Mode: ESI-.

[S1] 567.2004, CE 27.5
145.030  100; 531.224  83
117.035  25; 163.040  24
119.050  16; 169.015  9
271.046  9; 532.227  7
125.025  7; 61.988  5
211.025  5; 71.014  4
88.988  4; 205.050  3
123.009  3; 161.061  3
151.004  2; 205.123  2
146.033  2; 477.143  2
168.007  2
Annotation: Ion formula probably C28H36ClO10-.
Annotated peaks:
  m/z 117.035 C8H5O-
  m/z 119.050 C8H7O-
  m/z 125.025 C6H5O3-
  m/z 145.030 C9H5O2-
  m/z 163.040 C9H7O3-
  m/z 169.015 C7H5O5-
  m/z 211.025 C9H7O6-
  m/z 271.046 C11H11O8-
  m/z 531.224 C28H35O10- loss of HCl

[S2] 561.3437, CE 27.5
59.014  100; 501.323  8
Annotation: Ion C32H49O8-, likely [M-H]- of C32H50O8; structure open.
Annotated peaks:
  m/z 59.014 C2H3O2-
  m/z 501.323 C30H45O6- loss of C2H4O2
Possible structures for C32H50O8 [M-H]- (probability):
  Hemslecin A, CC(=O)OC(C)(C)CCC(=O)C(C)(O)C1C(O)CC2(C)C3CC=C4C(CC(O)C(O)C4(C)C)C3(C)C(=O)CC12C: 0.16
  none of these: 0.84

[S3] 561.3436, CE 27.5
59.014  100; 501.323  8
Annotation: Ion C32H49O8-, likely [M-H]- of C32H50O8; structure open.
Annotated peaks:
  m/z 59.014 C2H3O2-
  m/z 501.323 C30H45O6- loss of C2H4O2
Possible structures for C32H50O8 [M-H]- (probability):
  Hemslecin A, CC(=O)OC(C)(C)CCC(=O)C(C)(O)C1C(O)CC2(C)C3CC=C4C(CC(O)C(O)C4(C)C)C3(C)C(=O)CC12C: 0.16
  none of these: 0.84

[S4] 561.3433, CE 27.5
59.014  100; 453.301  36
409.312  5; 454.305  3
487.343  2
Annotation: Ion C32H49O8-, likely [M-H]- of C32H50O8; structure open.
Annotated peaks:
  m/z 59.014 C2H3O2-
  m/z 409.312 C28H41O2-
  m/z 453.301 C29H41O4-

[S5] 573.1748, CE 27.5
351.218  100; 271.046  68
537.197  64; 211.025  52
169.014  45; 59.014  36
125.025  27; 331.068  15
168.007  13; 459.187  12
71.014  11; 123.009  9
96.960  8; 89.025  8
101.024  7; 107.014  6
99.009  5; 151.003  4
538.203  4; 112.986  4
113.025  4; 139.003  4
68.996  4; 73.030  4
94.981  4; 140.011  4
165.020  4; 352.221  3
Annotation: Candidate ion formulas, none certain: C26H34ClO12- 0.11. Fragments with one fitting formula: 169.014 C7H5O5-, 125.025 C6H5O3-, 101.024 C4H5O3-, 89.025 C3H5O3-, 71.014 C3H3O2-, 59.014 C2H3O2-.

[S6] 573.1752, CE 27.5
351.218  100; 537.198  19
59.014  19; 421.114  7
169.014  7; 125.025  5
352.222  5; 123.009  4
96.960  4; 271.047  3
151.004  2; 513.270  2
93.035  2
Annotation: Fragments with one fitting formula: 125.025 C6H5O3-, 59.014 C2H3O2-.

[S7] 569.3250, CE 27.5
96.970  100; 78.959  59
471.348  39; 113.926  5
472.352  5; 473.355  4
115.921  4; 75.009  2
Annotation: Ion formula probably C30H50O8P-.
Annotated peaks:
  m/z 78.959 O3P-
  m/z 96.970 H2O4P-
  m/z 471.348 C30H47O4- loss of H3PO4

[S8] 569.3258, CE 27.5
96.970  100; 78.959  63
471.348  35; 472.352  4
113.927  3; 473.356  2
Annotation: Ion formula probably C30H50O8P-.
Annotated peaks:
  m/z 78.959 O3P-
  m/z 96.970 H2O4P-
  m/z 471.348 C30H47O4- loss of H3PO4

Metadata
Source given for the study: Punica granatum
Instrument: Q Exactive
Project: Reference metabolome of Punica granatum, several tissues, redundant spectra removed
